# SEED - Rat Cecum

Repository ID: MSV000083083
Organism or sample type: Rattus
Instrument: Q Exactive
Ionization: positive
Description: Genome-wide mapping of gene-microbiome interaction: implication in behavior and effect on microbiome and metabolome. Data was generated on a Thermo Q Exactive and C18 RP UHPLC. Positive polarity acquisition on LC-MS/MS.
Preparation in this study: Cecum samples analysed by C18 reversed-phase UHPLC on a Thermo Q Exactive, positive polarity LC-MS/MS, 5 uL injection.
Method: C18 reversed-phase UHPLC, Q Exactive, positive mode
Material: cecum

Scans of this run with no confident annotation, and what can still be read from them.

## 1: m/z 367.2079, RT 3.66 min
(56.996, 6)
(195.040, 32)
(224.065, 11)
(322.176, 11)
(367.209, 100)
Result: Ion formula probably C18H32NaO6+. A better scan would help confirm this.

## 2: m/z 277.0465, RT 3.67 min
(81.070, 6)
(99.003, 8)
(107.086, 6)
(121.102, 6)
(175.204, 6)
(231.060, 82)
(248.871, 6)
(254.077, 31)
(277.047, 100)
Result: The ion is C15H10NaO4+. This ion alone may not settle the call. Much of the strong signal is not assigned to this ion.

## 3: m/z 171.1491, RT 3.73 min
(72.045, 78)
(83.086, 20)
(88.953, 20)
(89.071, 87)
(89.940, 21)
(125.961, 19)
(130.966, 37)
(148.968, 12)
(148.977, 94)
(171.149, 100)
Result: Ion formula probably C9H19N2O+.

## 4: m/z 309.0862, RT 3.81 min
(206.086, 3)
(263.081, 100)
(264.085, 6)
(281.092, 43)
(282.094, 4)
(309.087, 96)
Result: [M+H]+ of C17H12N2O4, probably Flazin, O=C(O)c1cc2c([nH]c3ccccc32)c(-c2ccc(CO)o2)n1.
Possible structures for C17H12N2O4 [M+H]+ (probability): Flazin, O=C(O)c1cc2c([nH]c3ccccc32)c(-c2ccc(CO)o2)n1: 75%; something else: 25%
Assigned peaks: 263.081: C16H11N2O2+ (CH2O2 lost); 281.092: C16H13N2O3+ (CO lost); 309.087: precursor

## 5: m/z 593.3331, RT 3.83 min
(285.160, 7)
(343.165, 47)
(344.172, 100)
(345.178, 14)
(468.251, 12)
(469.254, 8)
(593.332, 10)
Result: Ion C33H45N4O6+, likely [M+H]+ of C33H44N4O6; structure open. Likely class: Tetrapyrroles and derivatives.
Possible structures for C33H44N4O6 [M+H]+ (probability): CCC1=C(C)C(Cc2[nH]c(C=C3N=C(CC4NC(=O)C(C)C4CC)C(C)=C3CCC(=O)O)c(CCC(=O)O)c2C)NC1=O (in silico): 16%; something else: 84%
Assigned peaks: 285.160: C17H21N2O2+; 343.165: C19H23N2O4+; 344.172: C19H24N2O4+•; 593.332: precursor

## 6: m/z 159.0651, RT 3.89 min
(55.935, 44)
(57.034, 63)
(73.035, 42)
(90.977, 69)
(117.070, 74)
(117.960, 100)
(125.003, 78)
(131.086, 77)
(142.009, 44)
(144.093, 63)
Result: Likely inorganic or metal-containing ion. A better scan would help confirm this.

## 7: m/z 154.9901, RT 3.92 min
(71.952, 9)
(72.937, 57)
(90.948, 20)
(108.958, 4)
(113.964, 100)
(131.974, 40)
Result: Likely inorganic or metal-containing ion.

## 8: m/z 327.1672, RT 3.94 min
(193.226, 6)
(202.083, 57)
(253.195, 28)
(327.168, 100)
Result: Ion C17H24N2NaO3+, likely [M+Na]+ of C17H24N2O3; structure open. A better scan would help confirm this.
Assigned peaks: 202.083: C10H13NNaO2+ (C7H11NO lost); 327.168: precursor
